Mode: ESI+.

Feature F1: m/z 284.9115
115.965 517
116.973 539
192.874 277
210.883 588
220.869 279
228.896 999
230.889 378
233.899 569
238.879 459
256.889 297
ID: Likely inorganic or metal-containing ion. RT = 11.4 min

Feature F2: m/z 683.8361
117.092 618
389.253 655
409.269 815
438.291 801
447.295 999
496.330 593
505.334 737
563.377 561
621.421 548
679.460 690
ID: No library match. No confident formula. By mass alone: 117.092 C6H13O2+. RT = 11.6 min

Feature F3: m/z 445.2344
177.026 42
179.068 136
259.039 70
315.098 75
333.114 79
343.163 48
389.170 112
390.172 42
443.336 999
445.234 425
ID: Ion formula probably C20H39NaO7P+. Much of the strong signal is not assigned to this ion. RT = 11.6 min

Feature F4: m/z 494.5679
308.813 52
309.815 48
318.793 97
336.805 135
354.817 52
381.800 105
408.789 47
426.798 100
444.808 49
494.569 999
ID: Likely inorganic or metal-containing ion. RT = 11.6 min

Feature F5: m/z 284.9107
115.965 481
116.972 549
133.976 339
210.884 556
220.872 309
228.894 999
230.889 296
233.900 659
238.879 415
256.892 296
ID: Likely inorganic or metal-containing ion. RT = 12.0 min

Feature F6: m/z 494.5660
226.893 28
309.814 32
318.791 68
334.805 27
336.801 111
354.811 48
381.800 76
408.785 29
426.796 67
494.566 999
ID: Likely inorganic or metal-containing ion. RT = 12.1 min

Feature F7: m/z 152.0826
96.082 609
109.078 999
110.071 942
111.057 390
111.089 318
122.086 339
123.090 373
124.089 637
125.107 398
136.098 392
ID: Composition C7H10N3O+; not identified further. This scan alone may not settle the call. Much of the strong signal is not assigned to this ion. RT = 12.1 min

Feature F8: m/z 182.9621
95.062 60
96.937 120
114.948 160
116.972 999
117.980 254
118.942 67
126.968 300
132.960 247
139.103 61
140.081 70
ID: Likely inorganic or metal-containing ion. RT = 12.1 min

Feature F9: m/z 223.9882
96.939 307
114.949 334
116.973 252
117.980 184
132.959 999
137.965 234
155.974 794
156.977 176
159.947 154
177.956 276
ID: Likely inorganic or metal-containing ion. RT = 12.2 min

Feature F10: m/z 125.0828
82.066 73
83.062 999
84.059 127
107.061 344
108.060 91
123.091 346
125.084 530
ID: Ion formula probably C5H9N4+. Possibly formed in the source. RT = 12.2 min

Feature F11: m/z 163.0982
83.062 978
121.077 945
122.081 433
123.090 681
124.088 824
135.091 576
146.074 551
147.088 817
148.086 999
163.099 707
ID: Likely formula C8H10N4 ([M+H]+, ion C8H11N4+). RT = 12.2 min

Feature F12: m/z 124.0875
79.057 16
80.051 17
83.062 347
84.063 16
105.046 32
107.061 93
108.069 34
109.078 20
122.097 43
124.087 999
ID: Ion formula probably C6H10N3+. This scan alone may not settle the call. RT = 12.2 min

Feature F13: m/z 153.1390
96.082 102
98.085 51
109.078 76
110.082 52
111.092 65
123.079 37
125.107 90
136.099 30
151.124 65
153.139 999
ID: Composition C9H17N2+; not identified further. This scan alone may not settle the call. RT = 12.2 min

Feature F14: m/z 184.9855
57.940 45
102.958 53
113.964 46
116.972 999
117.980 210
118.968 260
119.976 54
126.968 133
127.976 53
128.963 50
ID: Likely inorganic or metal-containing ion. RT = 12.2 min

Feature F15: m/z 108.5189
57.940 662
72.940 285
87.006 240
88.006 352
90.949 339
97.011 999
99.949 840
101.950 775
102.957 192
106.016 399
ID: Likely inorganic or metal-containing ion. This scan alone may not settle the call. RT = 12.2 min

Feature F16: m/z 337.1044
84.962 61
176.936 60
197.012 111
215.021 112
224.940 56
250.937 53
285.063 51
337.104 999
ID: Ion formula probably C18H18NaO5+. This scan alone may not settle the call. RT = 12.3 min

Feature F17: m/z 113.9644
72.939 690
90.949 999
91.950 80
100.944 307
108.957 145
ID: Likely inorganic or metal-containing ion. RT = 12.3 min

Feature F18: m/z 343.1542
95.052 24
105.034 999 C7H5O+
106.037 95
149.060 103 C9H9O2+
163.076 890 C10H11O2+
164.079 87
168.993 22
239.001 27
264.998 26
283.032 30
ID: Tentatively Di(propylene glycol) dibenzoate, CC(COCC(C)OC(=O)c1ccccc1)OC(=O)c1ccccc1 (C20H22O5, [M+H]+). Class: Benzene and substituted derivatives. RT = 12.5 min.
Possible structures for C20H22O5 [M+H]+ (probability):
- Di(propylene glycol) dibenzoate, CC(COCC(C)OC(=O)c1ccccc1)OC(=O)c1ccccc1 0.60
- 2-(2-benzoyloxypropoxy)propyl benzoate, CC(COC(=O)c1ccccc1)OCC(C)OC(=O)c1ccccc1 0.11
- 3-(3-benzoyloxypropoxy)propyl benzoate, O=C(OCCCOCCCOC(=O)c1ccccc1)c1ccccc1 0.10
- 2-(1-benzoyloxypropan-2-yloxy)propyl benzoate, CC(COC(=O)c1ccccc1)OC(C)COC(=O)c1ccccc1 0.09
- other 0.10

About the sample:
Organism: Homo sapiens
Mass spectrometer: maXis
Preparation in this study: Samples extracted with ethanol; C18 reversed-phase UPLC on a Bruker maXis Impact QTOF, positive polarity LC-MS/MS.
Clinical group: healthy late preterm infant
Method: C18 RP-UPLC maXis Impact positive mode
Material: oral cavity swab
Keywords: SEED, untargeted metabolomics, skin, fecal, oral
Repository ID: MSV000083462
